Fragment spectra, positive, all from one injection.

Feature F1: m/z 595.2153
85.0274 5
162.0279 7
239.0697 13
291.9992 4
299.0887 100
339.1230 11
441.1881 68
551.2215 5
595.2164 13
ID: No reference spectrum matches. Tentative formulas, best first: C30H36NaO11+, score 0.16. Observed at 279 s.

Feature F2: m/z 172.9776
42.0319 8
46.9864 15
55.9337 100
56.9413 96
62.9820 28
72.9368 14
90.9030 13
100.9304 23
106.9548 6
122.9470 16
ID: Likely inorganic or metal-containing ion. (p = 0.80). Observed at 264 s.

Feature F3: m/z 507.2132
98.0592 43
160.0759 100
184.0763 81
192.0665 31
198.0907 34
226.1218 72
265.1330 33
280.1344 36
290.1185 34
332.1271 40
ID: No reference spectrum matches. Formula: undetermined. Observed at 271 s.

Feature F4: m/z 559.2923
98.0590 9 <C5H8NO+>
105.0694 100 <C8H9+>
106.0644 77 <C7H8N+>
111.0795 8 <C7H11O+>
116.0700 44 <C5H10NO2+>
131.0491 93 <C9H7O+>
132.0460 10
148.0754 27 <C9H10NO+>
206.1177 23 <C12H16NO2+>
279.1149 10 <C22H15+>
ID: Tentative composition C32H39N4O5+. (p = 0.73). Observed at 268 s.

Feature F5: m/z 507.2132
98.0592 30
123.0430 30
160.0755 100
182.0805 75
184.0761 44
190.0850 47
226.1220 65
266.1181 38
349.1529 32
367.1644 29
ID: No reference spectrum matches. Formula: undetermined. Observed at 264 s.

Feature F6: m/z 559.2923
98.0594 10 <C5H8NO+>
105.0694 100 <C8H9+>
106.0644 84 <C7H8N+>
116.0702 36 <C5H10NO2+>
131.0492 95 <C9H7O+>
132.0447 10 <C8H6NO+>
148.0755 21 <C9H10NO+>
190.0858 7 <C11H12NO2+>
206.1178 29 <C12H16NO2+>
236.1067 10 <C16H14NO+>
ID: Tentative composition C32H39N4O5+. (p = 0.73). Observed at 264 s.

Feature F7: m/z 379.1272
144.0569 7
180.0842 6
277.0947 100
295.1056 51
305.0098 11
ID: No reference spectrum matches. Tentative formulas, best first: C17H23N4O2S2+, score 0.18. Observed at 279 s.

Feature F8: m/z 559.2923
105.0695 82 <C8H9+>
106.0642 81 <C7H8N+>
189.1006 33 <C11H13N2O+>
248.1283 27 <C14H18NO3+>
265.1547 100 <C14H21N2O3+>
278.1174 60 <C18H16NO2+>
321.1233 45 <C19H17N2O3+>
337.1540 55 <C20H21N2O3+>
454.2325 57
559.2914 71 <precursor>
ID: Ion C32H39N4O5+, likely [M+H]+ of C32H38N4O5; structure open. (p = 0.88). Observed at 268 s.
Candidates for C32H38N4O5 [M+H]+, with the chance of each: CC(C)C(NC(=O)CC(NC(=O)CC(NC(=O)CC(N)c1ccccc1)c1ccccc1)c1ccccc1)C(=O)O (in silico): 20%; other: 80%

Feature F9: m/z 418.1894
69.0693 25 <C5H9+ (piece *C(C)(C)C=C)>
107.0474 7
108.0548 7 <C5H6N3+>
109.0631 18 <C5H7N3+•>
137.0231 20 <C7H5O3+>
163.0609 35 <C7H7N4O+>
191.0562 14 <C8H7N4O2+>
192.0632 100 <C8H8N4O2+•>
194.0804 8 <C10H12NO3+>
350.1248 13 <C18H16N5O3+ (C5H8 lost)>
ID: Likely C=CC(C)(C)C12CC3C(=O)NC(=Cc4c[nH]cn4)C(=O)N3C1N(C=O)c1ccccc12 (C23H23N5O3, [M+H]+). Likely class: Indoles and derivatives. (p = 0.74). Observed at 274 s.
Candidates for C23H23N5O3 [M+H]+, with the chance of each: C=CC(C)(C)C12CC3C(=O)NC(=Cc4c[nH]cn4)C(=O)N3C1N(C=O)c1ccccc12: 74%; other: 26%

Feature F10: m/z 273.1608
41.0373 79 <C3H5+>
56.9641 100
68.9966 35 <C3HO2+>
69.0688 66 <C5H9+>
91.0537 57 <C7H7+>
118.0640 44 <C8H8N+>
125.0697 34 <C6H9N2O+>
158.0599 37 <C10H8NO+>
167.0730 32 <C12H9N+•>
196.1119 41 <C14H14N+ (C2H7NO2 lost)>
ID: Tentative composition C16H21N2O2+. (p = 0.53). Observed at 261 s.

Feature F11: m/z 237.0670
133.9111 6
152.0487 3 <C11H6N+ (C3H3NO2 lost)>
154.0641 6 <C11H8N+ (C3HNO2 lost)>
170.0231 4
181.0764 23 <C12H9N2+ (C2O2 lost)>
181.1010 4
182.0612 3
193.0757 24 <C13H9N2+ (CO2 lost)>
209.0712 19 <C13H9N2O+ (CO lost)>
237.0661 100 <precursor>
ID: Ion C14H9N2O2+, likely [M+H]+ of C14H8N2O2; structure open. (p = 0.86). Observed at 265 s.
Candidates for C14H8N2O2 [M+H]+, with the chance of each: O=c1oc2ccncc2c2c1[nH]c1ccccc12: 17%; O=c1oc2c(nc3ccccn32)c2ccccc12: 4%; Quinolactacide, O=C1c2c([nH]c3ccccc3c2=O)-c2cccn21: 4%; other: 75%

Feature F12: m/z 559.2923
98.0587 18 <C5H8NO+>
105.0692 89 <C8H9+>
106.0641 68 <C7H8N+>
116.0695 37 <C5H10NO2+>
131.0492 100 <C9H7O+>
143.0841 18 <C11H11+>
148.0744 24 <C9H10NO+>
206.1184 25
236.1054 19 <C16H14NO+>
281.1213 18 <C12H17N4O4+>
ID: Tentative composition C32H39N4O5+. (p = 0.73). Observed at 272 s.
Candidates for C32H38N4O5 [M+H]+, with the chance of each: CC(C)C(NC(=O)CC(NC(=O)CC(NC(=O)CC(N)c1ccccc1)c1ccccc1)c1ccccc1)C(=O)O (in silico): 11%; other: 89%

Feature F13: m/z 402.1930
69.0691 12 <C5H9+>
130.0630 4
144.0781 5
145.0761 10 <C9H9N2+>
217.0714 5 <C10H9N4O2+>
334.1294 100 <C18H16N5O2+ (C5H8 lost)>
402.1908 32 <precursor>
ID: Ion C23H24N5O2+, likely [M+H]+ of C23H23N5O2; structure open. A better scan would help confirm this. (p = 0.86). Observed at 270 s.

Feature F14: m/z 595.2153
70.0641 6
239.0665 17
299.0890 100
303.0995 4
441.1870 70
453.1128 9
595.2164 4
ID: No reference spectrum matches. Tentative formulas, best first: C27H35N2O13+, score 0.10. By mass alone: 70.0641 C4H8N+. Observed at 273 s.

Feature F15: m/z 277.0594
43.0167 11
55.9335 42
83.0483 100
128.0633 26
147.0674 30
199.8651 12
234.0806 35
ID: Composition C14H10N2NaO3+; not identified further. This ion alone may not settle the call. Observed at 267 s.

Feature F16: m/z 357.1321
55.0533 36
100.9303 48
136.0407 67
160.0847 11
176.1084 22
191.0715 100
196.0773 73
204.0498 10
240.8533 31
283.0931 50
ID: Tentative composition C18H22NaO6+. This ion alone may not settle the call. Some main peaks are unassigned, so the spectrum may be mixed. Observed at 274 s.

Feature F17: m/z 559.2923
98.0594 11 <C5H8NO+>
105.0695 100 <C8H9+>
106.0644 78 <C7H8N+>
116.0700 33 <C5H10NO2+>
131.0491 100 <C9H7O+>
148.0755 25 <C9H10NO+>
206.1172 30 <C12H16NO2+>
236.1076 10 <C16H14NO+>
278.1171 9 <C18H16NO2+>
279.1120 8 <C17H15N2O2+>
ID: Tentative composition C32H39N4O5+. (p = 0.73). Observed at 266 s.

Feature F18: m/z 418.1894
41.0383 9 <C3H5+>
69.0692 46 <C5H9+ (piece *C(C)(C)C=C)>
109.0633 21
137.0231 18 <C7H5O3+>
163.0614 38 <C7H7N4O+>
191.0571 14 <C10H9NO3+•>
192.0638 100 <C10H10NO3+>
193.0719 19 <C8H9N4O2+>
194.0798 13 <C10H12NO3+>
350.1241 13 <C18H16N5O3+ (C5H8 lost)>
ID: Likely C=CC(C)(C)C12CC3C(=O)NC(=Cc4c[nH]cn4)C(=O)N3C1N(C=O)c1ccccc12 (C23H23N5O3, [M+H]+). Likely class: Indoles and derivatives. (p = 0.74). Observed at 272 s.
Candidates for C23H23N5O3 [M+H]+, with the chance of each: C=CC(C)(C)C12CC3C(=O)NC(=Cc4c[nH]cn4)C(=O)N3C1N(C=O)c1ccccc12: 74%; other: 26%

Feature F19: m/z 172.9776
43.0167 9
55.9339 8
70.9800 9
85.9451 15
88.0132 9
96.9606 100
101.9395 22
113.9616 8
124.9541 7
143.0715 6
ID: Likely inorganic or metal-containing ion. (p = 0.80). Observed at 264 s.

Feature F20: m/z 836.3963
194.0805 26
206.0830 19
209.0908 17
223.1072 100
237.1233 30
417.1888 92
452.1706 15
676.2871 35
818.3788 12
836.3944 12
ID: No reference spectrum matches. Formula: undetermined. Losses from the precursor: H2O to 818.3788. Observed at 262 s.

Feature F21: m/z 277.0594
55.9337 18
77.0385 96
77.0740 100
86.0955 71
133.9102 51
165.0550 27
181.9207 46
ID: Composition C14H10N2NaO3+; not identified further. This ion alone may not settle the call. Some main peaks are unassigned, so the spectrum may be mixed. Observed at 265 s.

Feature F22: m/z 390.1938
69.0437 29 <C3H5N2+>
69.0691 25 <C5H9+ (piece *C(C)(C)C=C)>
85.0384 30 <C3H5N2O+>
108.0555 39 <C5H6N3+>
109.0632 32
136.0502 13 <C6H6N3O+>
169.0892 15 <C12H11N+•>
192.0626 17 <C8H8N4O2+•>
193.0728 100
198.1279 35 <C14H16N+>
ID: Likely Roquefortine C, C=CC(C)(C)C12CC3C(O)=NC(=Cc4cnc[nH]4)C(=O)N3C1Nc1ccccc12 (C22H23N5O2, [M+H]+). Likely class: Indoles and derivatives. (p = 0.74). Observed at 279 s.
Candidates for C22H23N5O2 [M+H]+, with the chance of each: Roquefortine C, C=CC(C)(C)C12CC3C(O)=NC(=Cc4cnc[nH]4)C(=O)N3C1Nc1ccccc12: 74%; C=CC(C)C12c3ccccc3NC1N1C(=O)C(=Cc3cnc[nH]3)NC(=O)C1C2C: 3%; CC(C)=CCn1cc(CC2NC(=O)C(=Cc3cnc[nH]3)NC2=O)c2ccccc21: 3%; other: 20%

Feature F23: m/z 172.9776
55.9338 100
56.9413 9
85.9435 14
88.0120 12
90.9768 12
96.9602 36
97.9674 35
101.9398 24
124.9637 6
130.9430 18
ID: Likely inorganic or metal-containing ion. (p = 0.80). Observed at 264 s.

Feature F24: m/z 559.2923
105.0693 100 <C8H9+>
106.0647 74 <C7H8N+>
206.1178 54 <C12H16NO2+>
248.1280 49 <C14H18NO3+>
265.1552 98 <C14H21N2O3+>
278.1177 63 <C18H16NO2+>
321.1233 42 <C19H17N2O3+>
337.1538 85 <C20H21N2O3+>
454.2331 69
559.2917 78 <precursor>
ID: Ion C32H39N4O5+, likely [M+H]+ of C32H38N4O5; structure open. (p = 0.88). Observed at 266 s.
Candidates for C32H38N4O5 [M+H]+, with the chance of each: CC(C)C(NC(=O)CC(NC(=O)CC(NC(=O)CC(N)c1ccccc1)c1ccccc1)c1ccccc1)C(=O)O (in silico): 20%; other: 80%

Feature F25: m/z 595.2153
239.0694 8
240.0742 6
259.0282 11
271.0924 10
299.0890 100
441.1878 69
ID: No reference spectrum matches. Tentative formulas, best first: C27H35N2O13+, score 0.12. Observed at 277 s.

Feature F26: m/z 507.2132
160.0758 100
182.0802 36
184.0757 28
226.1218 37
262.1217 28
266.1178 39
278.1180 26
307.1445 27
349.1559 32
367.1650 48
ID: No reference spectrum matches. Formula: undetermined. Observed at 263 s.

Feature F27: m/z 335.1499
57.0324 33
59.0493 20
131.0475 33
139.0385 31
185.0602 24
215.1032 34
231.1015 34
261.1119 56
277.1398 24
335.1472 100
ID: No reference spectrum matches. Formula: undetermined. By mass alone: 59.0493 C3H7O+, 57.0324 C3H5O+. Observed at 261 s.

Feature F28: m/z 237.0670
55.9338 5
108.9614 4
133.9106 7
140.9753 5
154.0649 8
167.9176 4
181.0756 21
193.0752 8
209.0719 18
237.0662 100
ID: Composition C14H9N2O2+; not identified further. Observed at 269 s.

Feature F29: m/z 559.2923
105.0694 92 <C8H9+>
106.0642 64 <C7H8N+>
131.0489 56 <C9H7O+>
189.0997 45
206.1162 100 <C12H16NO2+>
265.1524 85 <C14H21N2O3+>
278.1181 87 <C18H16NO2+>
337.1520 46 <C20H21N2O3+>
413.1207 49
559.2927 43 <precursor>
ID: Ion C32H39N4O5+, likely [M+H]+ of C32H38N4O5; structure open. (p = 0.85). Observed at 272 s.
Candidates for C32H38N4O5 [M+H]+, with the chance of each: CC(C)C(NC(=O)CC(NC(=O)CC(NC(=O)CC(N)c1ccccc1)c1ccccc1)c1ccccc1)C(=O)O (in silico): 20%; other: 80%

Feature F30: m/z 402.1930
69.0691 37 <C5H9+>
108.0551 100 <C5H6N3+>
130.0644 28 <C9H8N+>
143.0723 25 <C10H9N+•>
144.0809 49 <C10H10N+>
145.0767 24
154.0645 24 <C11H8N+>
163.0600 31 <C7H7N4O+>
169.0757 28 <C11H9N2+>
171.0913 31 <C11H11N2+>
ID: Tentative composition C23H24N5O2+. (p = 0.70). Observed at 268 s.

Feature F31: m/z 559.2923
105.0692 100 <C8H9+>
111.0796 50 <C7H11O+>
189.1012 37 <C11H13N2O+>
206.1172 41 <C12H16NO2+>
248.1282 59 <C14H18NO3+>
265.1552 97 <C14H21N2O3+>
278.1177 67 <C18H16NO2+>
337.1544 49 <C20H21N2O3+>
454.2351 76
559.2890 78 <precursor>
ID: Ion C32H39N4O5+, likely [M+H]+ of C32H38N4O5; structure open. (p = 0.86). Observed at 270 s.
Candidates for C32H38N4O5 [M+H]+, with the chance of each: CC(C)C(NC(=O)CC(NC(=O)CC(NC(=O)CC(N)c1ccccc1)c1ccccc1)c1ccccc1)C(=O)O (in silico): 20%; other: 80%

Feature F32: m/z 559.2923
105.0698 4 <C8H9+>
189.1029 2 <C11H13N2O+>
265.1520 5 <C14H21N2O3+>
337.1542 3 <C20H21N2O3+>
413.1229 10 <C25H19NO5+•>
438.2012 3 <C24H28N3O5+>
454.2325 12
541.2056 3
542.2678 2
559.2911 100 <precursor>
ID: Ion C32H39N4O5+, likely [M+H]+ of C32H38N4O5; structure open. A better scan would help confirm this. (p = 0.82). Observed at 270 s.
Candidates for C32H38N4O5 [M+H]+, with the chance of each: CC(C)C(NC(=O)CC(NC(=O)CC(NC(=O)CC(N)c1ccccc1)c1ccccc1)c1ccccc1)C(=O)O (in silico): 16%; other: 84%

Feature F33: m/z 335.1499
53.0378 50 <C4H5+>
57.0329 100 <C3H5O+>
69.0324 25 <C4H5O+>
75.0436 34 <C3H7O2+>
77.0385 46 <C6H5+>
81.0324 63 <C5H5O+>
83.0483 58 <C5H7O+>
115.0531 29 <C9H7+>
139.0372 48
154.0773 38 <C12H10+•>
ID: Tentative composition C18H23O6+. (p = 0.67). Observed at 261 s.

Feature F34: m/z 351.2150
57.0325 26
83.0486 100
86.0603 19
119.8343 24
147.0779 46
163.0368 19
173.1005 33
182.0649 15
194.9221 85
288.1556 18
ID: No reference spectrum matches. Formula: undetermined. By mass alone: 86.0603 C4H8NO+, 57.0325 C3H5O+. Observed at 267 s.

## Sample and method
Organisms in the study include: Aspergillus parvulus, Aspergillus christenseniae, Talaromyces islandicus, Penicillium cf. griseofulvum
Instrument: 6545 Q-TOF LC/MS
Study design: Screening of filamentous fungi for production of quinones (toluquinone, terreic acid, anthraquinones) on several agar and liquid media. Extracts of colonies, agar or supernatant were analysed by UHPLC-DAD-QTOF MS to see which strains and media yield the quinones.
Study: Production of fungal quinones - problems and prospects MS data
